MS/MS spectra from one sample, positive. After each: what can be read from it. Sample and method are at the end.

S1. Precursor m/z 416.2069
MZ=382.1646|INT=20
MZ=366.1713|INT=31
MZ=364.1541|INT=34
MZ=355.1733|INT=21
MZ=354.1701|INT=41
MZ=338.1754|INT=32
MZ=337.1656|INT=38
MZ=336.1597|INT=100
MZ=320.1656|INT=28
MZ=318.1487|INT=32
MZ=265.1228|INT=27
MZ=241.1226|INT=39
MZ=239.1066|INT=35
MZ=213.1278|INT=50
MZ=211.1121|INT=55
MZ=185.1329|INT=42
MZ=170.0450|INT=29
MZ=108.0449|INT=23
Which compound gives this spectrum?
Likely calcium adduct ion: CaC17H34N3O6+. It comes off at 494 s.

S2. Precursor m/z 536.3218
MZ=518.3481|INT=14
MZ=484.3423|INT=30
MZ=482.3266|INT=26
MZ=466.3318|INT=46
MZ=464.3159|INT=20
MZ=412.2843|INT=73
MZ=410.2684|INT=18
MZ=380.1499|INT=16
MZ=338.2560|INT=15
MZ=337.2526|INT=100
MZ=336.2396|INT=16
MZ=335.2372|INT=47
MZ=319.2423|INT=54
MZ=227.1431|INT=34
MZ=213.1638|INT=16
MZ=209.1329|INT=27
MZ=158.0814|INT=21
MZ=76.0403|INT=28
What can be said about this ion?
Fragments with one fitting formula: 76.0403 C2H6NO2+. It comes off at 494 s.

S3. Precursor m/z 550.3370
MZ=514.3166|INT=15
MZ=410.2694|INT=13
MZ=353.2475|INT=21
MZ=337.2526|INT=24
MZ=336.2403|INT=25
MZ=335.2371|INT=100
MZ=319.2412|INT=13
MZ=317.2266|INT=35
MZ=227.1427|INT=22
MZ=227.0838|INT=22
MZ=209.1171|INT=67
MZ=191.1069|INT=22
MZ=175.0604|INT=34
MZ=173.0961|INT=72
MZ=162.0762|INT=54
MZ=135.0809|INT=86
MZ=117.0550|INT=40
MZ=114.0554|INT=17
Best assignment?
Neutral losses: 2 H2O to 514.3166. Fragments with one fitting formula: 135.0809 C9H11O+, 117.0550 C5H9O3+, 114.0554 C5H8NO2+. It comes off at 494 s.

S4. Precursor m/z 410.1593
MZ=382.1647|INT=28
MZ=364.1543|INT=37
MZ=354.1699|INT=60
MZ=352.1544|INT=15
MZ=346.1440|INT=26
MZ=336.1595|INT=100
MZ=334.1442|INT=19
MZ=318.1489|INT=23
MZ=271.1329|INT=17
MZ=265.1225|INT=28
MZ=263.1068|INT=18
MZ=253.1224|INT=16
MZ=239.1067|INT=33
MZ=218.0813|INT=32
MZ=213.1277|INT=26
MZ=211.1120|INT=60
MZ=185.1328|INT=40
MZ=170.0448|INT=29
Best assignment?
Likely calcium adduct ion: CaC17H28N3O6+. It comes off at 495 s.

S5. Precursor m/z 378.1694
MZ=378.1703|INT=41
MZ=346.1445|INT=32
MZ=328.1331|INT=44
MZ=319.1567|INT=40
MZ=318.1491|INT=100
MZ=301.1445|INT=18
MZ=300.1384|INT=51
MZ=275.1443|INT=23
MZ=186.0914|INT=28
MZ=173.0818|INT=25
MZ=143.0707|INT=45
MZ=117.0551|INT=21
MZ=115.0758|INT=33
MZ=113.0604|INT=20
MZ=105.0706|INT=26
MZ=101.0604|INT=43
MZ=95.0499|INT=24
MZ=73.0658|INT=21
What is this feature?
Neutral losses: CH4O to 346.1445, C2H4O2 to 318.1491. Best ion formula, uncertain: C23H24NO4+. It comes off at 495 s.

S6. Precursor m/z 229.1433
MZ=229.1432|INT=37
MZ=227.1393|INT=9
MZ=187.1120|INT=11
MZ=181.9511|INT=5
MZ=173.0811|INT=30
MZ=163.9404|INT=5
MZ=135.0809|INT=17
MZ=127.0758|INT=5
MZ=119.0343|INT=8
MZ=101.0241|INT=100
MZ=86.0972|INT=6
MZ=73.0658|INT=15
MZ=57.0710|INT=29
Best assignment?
Neutral losses: C4H8 to 173.0811. Ion C12H21O4+, likely [M+H]+ of C12H20O4; structure open. It comes off at 495 s.

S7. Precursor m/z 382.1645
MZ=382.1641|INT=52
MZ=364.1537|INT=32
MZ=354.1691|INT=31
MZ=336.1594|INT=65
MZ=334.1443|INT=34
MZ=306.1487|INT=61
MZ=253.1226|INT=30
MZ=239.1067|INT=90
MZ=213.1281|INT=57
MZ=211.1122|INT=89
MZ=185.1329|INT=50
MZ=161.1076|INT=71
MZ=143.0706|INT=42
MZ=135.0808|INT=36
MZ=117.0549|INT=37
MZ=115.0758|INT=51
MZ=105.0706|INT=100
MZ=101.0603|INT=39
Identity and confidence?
Neutral losses: CH2O2 to 336.1594, C5H7NO3 to 253.1226. Best ion formula, uncertain: C22H24NO5+. It comes off at 496 s.

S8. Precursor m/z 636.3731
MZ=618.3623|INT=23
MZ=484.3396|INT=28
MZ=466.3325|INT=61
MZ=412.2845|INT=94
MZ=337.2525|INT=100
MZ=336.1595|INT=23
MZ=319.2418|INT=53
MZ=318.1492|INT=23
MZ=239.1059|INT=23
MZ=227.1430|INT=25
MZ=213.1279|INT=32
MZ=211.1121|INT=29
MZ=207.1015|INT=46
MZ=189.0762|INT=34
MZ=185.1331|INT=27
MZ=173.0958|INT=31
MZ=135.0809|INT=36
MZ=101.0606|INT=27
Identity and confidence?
Best ion formula, uncertain: C34H54NO10+. This ion alone may not settle the call. It comes off at 496 s.

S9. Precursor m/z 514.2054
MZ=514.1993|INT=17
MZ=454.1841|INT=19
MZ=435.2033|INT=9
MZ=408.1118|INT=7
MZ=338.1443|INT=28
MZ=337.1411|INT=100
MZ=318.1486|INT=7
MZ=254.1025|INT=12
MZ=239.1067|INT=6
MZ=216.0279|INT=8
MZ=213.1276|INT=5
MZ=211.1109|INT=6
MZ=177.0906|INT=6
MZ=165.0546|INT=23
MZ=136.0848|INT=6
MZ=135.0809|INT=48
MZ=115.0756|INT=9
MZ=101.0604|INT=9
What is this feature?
Fragments with one fitting formula: 135.0809 C9H11O+, 101.0604 C5H9O2+. Formula candidates: C22H32N3O11+, score 0.10. It comes off at 496 s.

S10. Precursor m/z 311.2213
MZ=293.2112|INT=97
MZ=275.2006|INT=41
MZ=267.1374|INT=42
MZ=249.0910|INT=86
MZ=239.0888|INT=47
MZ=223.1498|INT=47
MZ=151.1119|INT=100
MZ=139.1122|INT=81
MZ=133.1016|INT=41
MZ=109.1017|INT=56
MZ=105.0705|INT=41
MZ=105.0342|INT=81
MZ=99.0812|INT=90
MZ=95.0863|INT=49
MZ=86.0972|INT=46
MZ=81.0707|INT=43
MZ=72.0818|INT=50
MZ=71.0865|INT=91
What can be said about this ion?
Neutral losses: H2O to 293.2112, 2 H2O to 275.2006. Fragments with one fitting formula: 139.1122 C9H15O+, 109.1017 C8H13+, 99.0812 C6H11O+, 72.0818 C4H10N+, 71.0865 C5H11+. It comes off at 497 s.

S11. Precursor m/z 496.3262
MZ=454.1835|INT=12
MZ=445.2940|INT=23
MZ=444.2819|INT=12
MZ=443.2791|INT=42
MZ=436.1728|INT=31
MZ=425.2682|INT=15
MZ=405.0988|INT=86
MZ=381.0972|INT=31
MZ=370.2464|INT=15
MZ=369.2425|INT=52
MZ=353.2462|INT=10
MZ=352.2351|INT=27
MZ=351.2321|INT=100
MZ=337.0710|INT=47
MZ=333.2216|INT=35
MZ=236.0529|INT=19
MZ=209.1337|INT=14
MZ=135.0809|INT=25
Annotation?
Ion C27H46NO7+, likely [M+NH4]+ of C27H42O7; structure open. It comes off at 497 s.

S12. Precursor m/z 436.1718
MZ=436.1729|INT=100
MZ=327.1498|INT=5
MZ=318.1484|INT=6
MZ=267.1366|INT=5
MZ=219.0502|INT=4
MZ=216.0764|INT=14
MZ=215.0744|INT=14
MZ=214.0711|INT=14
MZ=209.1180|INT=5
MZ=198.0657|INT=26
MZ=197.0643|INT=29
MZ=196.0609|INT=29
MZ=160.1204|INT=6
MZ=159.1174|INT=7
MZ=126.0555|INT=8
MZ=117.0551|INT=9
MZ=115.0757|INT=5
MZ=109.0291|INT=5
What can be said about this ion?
Fragments with one fitting formula: 159.1174 C12H15+, 126.0555 C6H8NO2+, 117.0551 C5H9O3+, 115.0757 C6H11O2+, 109.0291 C6H5O2+. It comes off at 497 s.

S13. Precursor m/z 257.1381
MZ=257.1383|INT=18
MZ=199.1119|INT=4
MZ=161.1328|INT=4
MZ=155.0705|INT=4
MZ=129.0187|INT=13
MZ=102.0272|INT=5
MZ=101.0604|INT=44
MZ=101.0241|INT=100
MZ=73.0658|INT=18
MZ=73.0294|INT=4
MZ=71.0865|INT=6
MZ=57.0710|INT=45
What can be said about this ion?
Best ion formula, uncertain: C13H21O5+. This ion alone may not settle the call. It comes off at 497 s.

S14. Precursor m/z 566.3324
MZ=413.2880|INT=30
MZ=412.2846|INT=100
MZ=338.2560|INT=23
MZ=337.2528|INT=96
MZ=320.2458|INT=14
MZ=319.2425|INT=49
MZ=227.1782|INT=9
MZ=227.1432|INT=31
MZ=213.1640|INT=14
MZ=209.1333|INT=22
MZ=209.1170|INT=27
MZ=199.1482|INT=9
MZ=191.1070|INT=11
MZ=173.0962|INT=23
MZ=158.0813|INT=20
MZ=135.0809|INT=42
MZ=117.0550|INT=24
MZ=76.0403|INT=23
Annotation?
Peaks explained: 412.2846 C26H38NO3+, 337.2528 C24H33O+. Likely CC(CCC(=O)NCC(=O)O)C1CCC2C3C(O)CC4CC(OC(=O)CCC(=O)O)CCC4(C)C3CC(O)C12C (C30H47NO9, [M+H]+). It comes off at 498 s.
Candidates for C30H47NO9 [M+H]+, with the chance of each: CC(CCC(=O)NCC(=O)O)C1CCC2C3C(O)CC4CC(OC(=O)CCC(=O)O)CCC4(C)C3CC(O)C12C: 0.71; none of these: 0.29

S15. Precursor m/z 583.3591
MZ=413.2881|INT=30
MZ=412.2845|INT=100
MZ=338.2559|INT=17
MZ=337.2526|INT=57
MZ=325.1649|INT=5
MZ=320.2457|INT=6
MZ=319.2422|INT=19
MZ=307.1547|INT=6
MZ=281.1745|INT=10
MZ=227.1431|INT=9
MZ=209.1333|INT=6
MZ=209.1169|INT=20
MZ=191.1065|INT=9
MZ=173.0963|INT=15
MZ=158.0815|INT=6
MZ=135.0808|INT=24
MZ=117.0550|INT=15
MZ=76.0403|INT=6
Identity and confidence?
Tentatively CC(CCC(=O)NCC(=O)O)C1CCC2C3C(O)CC4CC(OC(=O)CCC(=O)O)CCC4(C)C3CC(O)C12C (C30H47NO9, [M+NH4]+). Likely class: Steroids and steroid derivatives. It comes off at 499 s.
Candidates for C30H47NO9 [M+NH4]+, with the chance of each: CC(CCC(=O)NCC(=O)O)C1CCC2C3C(O)CC4CC(OC(=O)CCC(=O)O)CCC4(C)C3CC(O)C12C: 0.56; CC(CCC(=O)NCC(=O)O)C1CCC2C3C(O)CC4CC(O)CCC4(C)C3CC(OC(=O)CCC(=O)O)C12C (in silico): 0.03; none of these: 0.41

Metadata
Species: Fusarium fujikuroi
Acquired on: Q Exactive
Run details: material: culture extract; treatment: conditioned medium of R. solanacearum ΔrmyA mutant (no ralsolamycin); medium: low-nitrogen ICI medium (6 mM NH4NO3)
Dataset: Fusarium
Keywords: Co-Culture 10% ICI 100% ICI
